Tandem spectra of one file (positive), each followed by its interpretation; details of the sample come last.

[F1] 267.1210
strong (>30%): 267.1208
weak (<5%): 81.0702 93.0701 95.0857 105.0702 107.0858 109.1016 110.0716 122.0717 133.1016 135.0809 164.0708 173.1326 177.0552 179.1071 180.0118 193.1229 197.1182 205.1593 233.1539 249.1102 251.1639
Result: Mass differences fit H2O to 249.1102. Low-mass fragments fit 122.0717 C6H8N3+, 110.0716 C5H8N3+, 107.0858 C8H11+, 95.0857 C7H11+, 93.0701 C7H9+. Often a marker: 110.0716 (histidine immonium); isomers are possible. Elutes at 154 s.

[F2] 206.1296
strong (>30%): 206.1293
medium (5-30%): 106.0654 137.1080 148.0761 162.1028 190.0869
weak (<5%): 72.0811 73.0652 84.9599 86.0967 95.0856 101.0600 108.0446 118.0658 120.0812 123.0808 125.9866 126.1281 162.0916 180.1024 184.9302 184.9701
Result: Low-mass fragments fit 162.1028 C9H12N3+, 137.1080 C8H13N2+, 126.1281 C8H16N+, 106.0654 C7H8N+, 86.0967 C5H12N+. Elutes at 155 s.

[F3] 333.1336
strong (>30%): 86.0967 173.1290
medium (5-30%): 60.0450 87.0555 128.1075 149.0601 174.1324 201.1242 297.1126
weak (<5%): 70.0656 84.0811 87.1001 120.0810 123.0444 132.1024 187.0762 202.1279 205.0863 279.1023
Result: Low-mass fragments fit 173.1290 C8H17N2O2+, 128.1075 C7H14NO+, 87.0555 C3H7N2O+, 86.0967 C5H12N+, 60.0450 C2H6NO+. Often a marker: 86.0967 (leucine or isoleucine immonium); isomers are possible. Elutes at 157 s.

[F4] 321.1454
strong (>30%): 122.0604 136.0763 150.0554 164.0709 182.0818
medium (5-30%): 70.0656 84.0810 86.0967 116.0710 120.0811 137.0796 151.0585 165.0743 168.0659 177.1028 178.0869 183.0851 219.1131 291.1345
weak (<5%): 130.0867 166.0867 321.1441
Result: Tentative composition C16H21N2O5+. The call may need more than this one scan. Elutes at 153 s.

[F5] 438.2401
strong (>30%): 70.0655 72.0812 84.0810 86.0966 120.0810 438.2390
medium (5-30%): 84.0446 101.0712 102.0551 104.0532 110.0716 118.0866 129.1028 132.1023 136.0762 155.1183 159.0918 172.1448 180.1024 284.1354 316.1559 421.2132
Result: Ion C25H32N3O4+, likely [M+H]+ of C25H31N3O4; structure open. Elutes at 159 s.
Chance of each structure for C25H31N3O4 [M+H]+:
- 25% Lunarine, O=C1CCC23C=CC(=O)NCCCCNCCCNC(=O)C=Cc4ccc(c2c4)OC3C1
- 75% none of these

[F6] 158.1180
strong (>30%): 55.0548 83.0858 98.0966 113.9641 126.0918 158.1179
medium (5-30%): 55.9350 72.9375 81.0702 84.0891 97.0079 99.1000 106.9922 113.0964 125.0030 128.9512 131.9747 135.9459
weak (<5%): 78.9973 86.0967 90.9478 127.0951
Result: Ion C8H16NO2+, likely [M+H]+ of C8H15NO2; structure open. Elutes at 158 s.

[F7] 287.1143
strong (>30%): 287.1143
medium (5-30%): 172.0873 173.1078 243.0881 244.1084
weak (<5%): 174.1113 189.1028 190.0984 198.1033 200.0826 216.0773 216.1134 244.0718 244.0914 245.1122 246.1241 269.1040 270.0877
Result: [M+H]+ of C14H14N4O3, probably 10-(2-hydroxyethyl)-7,8-dimethylbenzo[g]pteridine-2,4-dione, Cc1cc2nc3c(=O)[nH]c(=O)nc-3n(CCO)c2cc1C. Likely class: Pteridines and derivatives. Elutes at 156 s.
Chance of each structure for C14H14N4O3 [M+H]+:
- 75% 10-(2-hydroxyethyl)-7,8-dimethylbenzo[g]pteridine-2,4-dione, Cc1cc2nc3c(=O)[nH]c(=O)nc-3n(CCO)c2cc1C
- 25% none of these

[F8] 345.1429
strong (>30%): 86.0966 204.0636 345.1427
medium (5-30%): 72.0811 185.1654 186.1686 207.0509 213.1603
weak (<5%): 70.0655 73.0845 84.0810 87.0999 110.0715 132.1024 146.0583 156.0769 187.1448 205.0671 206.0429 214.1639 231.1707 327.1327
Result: Formula candidates: C16H22N2NaO5+, score 0.33. Low-mass fragments fit 132.1024 C6H14NO2+, 86.0966 C5H12N+, 72.0811 C4H10N+. Often a marker: 86.0966 (leucine or isoleucine immonium); isomers are possible. Elutes at 162 s.

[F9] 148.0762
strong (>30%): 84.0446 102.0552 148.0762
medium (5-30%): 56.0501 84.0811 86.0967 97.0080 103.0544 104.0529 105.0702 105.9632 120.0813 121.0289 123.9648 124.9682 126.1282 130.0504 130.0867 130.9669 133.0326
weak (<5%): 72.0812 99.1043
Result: Assigned ions: 120.0813 C8H10N+, 105.0702 C8H9+, 103.0544 C8H7+, 84.0446 C4H6NO+, 56.0501 C3H6N+. Tentative composition C9H10NO+. Elutes at 162 s.

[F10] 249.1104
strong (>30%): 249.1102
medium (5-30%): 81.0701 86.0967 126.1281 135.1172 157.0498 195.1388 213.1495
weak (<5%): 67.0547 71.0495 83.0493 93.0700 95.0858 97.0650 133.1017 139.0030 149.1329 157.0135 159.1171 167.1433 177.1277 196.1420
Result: Low-mass fragments fit 135.1172 C10H15+, 95.0858 C7H11+, 86.0967 C5H12N+, 81.0701 C6H9+, 67.0547 C5H7+. Often a marker: 86.0967 (leucine or isoleucine immonium); isomers are possible. Elutes at 158 s.

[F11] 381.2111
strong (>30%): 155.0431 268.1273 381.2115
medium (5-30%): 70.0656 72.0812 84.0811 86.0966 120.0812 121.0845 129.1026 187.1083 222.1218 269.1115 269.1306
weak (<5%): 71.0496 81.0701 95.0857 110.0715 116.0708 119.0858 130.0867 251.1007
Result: Fragments: 268.1273 C10H19N3NaO4+, 155.0431 C4H8N2NaO3+, 120.0812 C8H10N+, 86.0966 C5H12N+. Ion C16H30N4NaO5+, likely [M+Na]+ of C16H30N4O5; structure open. Elutes at 153 s.

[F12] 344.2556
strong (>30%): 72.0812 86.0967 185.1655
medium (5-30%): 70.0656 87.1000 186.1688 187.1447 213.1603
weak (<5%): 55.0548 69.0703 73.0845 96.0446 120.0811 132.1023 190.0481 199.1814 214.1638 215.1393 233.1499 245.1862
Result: Fragment formulas: 213.1603 C11H21N2O2+, 187.1447 C9H19N2O2+, 185.1655 C10H21N2O+, 86.0967 C5H12N+, 72.0812 C4H10N+, 70.0656 C4H8N+. Tentatively Val-Leu-Ile, CCC(C)C(NC(=O)C(CC(C)C)NC(=O)C(N)C(C)C)C(=O)O or a related isomer (C17H33N3O4, [M+H]+). Likely class: Polypeptides. Elutes at 159 s.
Chance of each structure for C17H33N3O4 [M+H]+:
- 6% Val-Ile-Ile, CCC(C)C(NC(=O)C(NC(=O)C(N)C(C)C)C(C)CC)C(=O)O
- 4% Val-Ile-Leu, CCC(C)C(NC(=O)C(N)C(C)C)C(=O)NC(CC(C)C)C(=O)O
- 3% Val-Leu-Ile, CCC(C)C(NC(=O)C(CC(C)C)NC(=O)C(N)C(C)C)C(=O)O
- 87% none of these

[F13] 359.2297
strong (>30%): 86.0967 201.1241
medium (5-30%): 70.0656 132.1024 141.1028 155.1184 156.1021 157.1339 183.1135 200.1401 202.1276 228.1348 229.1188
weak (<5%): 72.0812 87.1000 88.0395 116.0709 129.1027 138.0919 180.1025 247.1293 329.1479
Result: Tentatively Asn-Ile-Leu, CCC(C)C(NC(=O)C(N)CC(N)=O)C(=O)NC(CC(C)C)C(=O)O or a related isomer (C16H30N4O5, [M+H]+). Likely class: Polypeptides. Elutes at 159 s.

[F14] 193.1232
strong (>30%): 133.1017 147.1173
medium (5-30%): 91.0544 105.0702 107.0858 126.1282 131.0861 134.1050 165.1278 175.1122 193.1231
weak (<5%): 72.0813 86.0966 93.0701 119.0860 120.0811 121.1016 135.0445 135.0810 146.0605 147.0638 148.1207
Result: Fragments: 175.1122 C12H15O+, 147.1173 C11H15+, 133.1017 C10H13+, 107.0858 C8H11+. [M+H-H2O]+ of C12H18O3, probably Jasmonic acid, CCC=CCC1C(=O)CCC1CC(=O)O. Elutes at 153 s.
Chance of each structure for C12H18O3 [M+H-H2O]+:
- 75% Jasmonic acid, CCC=CCC1C(=O)CCC1CC(=O)O
- 25% none of these

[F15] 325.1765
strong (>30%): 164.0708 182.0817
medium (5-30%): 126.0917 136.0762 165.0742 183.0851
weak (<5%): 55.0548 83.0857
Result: Tentative composition C16H25N2O5+. The call may need more than this one scan. Elutes at 161 s.

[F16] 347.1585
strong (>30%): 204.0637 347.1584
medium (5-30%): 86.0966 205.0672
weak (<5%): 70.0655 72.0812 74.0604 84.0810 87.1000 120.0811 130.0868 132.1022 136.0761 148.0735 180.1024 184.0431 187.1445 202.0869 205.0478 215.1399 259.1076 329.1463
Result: Formula candidates: C16H24N2NaO5+, score 0.28. Low-mass fragments fit 136.0761 C8H10NO+, 86.0966 C5H12N+, 84.0810 C5H10N+, 70.0655 C4H8N+. Often a marker: 86.0966 (leucine or isoleucine immonium); isomers are possible. Elutes at 161 s.

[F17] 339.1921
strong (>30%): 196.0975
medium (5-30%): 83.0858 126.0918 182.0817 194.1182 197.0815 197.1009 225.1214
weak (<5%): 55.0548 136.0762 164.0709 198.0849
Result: Formula candidates: C17H27N2O5+, score 0.32. Low-mass fragments fit 126.0918 C7H12NO+, 83.0858 C6H11+. Elutes at 158 s.

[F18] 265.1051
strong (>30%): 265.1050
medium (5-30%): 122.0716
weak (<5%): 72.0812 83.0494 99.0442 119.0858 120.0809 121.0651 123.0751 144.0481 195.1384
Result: Composition C12H18NaO5+; not identified further. Another ion of the same compound would help confirm this. Elutes at 160 s.

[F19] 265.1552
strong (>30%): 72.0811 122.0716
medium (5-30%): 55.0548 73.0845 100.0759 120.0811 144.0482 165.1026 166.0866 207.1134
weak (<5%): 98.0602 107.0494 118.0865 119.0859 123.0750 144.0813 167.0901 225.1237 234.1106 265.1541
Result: Tentatively Valylphenylalanine, CC(C)C(N)C(=O)NC(Cc1ccccc1)C(=O)O or a related isomer (C14H20N2O3, [M+H]+). Elutes at 163 s.
Chance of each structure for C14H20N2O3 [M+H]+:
- 10% Valylphenylalanine, CC(C)C(N)C(=O)NC(Cc1ccccc1)C(=O)O
- 90% none of these

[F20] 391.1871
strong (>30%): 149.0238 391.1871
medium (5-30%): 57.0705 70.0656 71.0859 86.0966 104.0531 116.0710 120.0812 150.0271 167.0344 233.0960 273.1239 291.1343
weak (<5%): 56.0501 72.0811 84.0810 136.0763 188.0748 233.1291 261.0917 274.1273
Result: Formula candidates: C20H27N2O6+, score 0.65. Low-mass fragments fit 120.0812 C8H10N+, 86.0966 C5H12N+, 71.0859 C5H11+, 70.0656 C4H8N+, 57.0705 C4H9+. Often a marker: 70.0656 (proline immonium); isomers are possible. Elutes at 153 s.

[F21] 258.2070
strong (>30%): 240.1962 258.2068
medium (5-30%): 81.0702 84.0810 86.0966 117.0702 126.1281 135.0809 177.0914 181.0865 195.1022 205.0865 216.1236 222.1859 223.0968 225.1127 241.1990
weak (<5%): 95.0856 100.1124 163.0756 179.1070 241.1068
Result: Tentative composition C14H28NO3+. Elutes at 154 s.

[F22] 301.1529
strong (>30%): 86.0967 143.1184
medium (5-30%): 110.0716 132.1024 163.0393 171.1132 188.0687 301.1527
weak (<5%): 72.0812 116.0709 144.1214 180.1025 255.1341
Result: Ion C15H22N2NaO3+, likely [M+Na]+ of C15H22N2O3; structure open. Likely class: Carboxylic acids and derivatives. Another ion of the same compound would help confirm this. Elutes at 158 s.

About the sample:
Mass spectrometer: maXis II
Study design: A demonstration dataset of food samples (meats, citrus, legumes, lettuces) plus NIST reference samples, analysed by LC-MS for foodomics. The runs cover different foods and no treatment design.
Run details: run type: standard
Dataset: Foodomics - Workshop Dataset
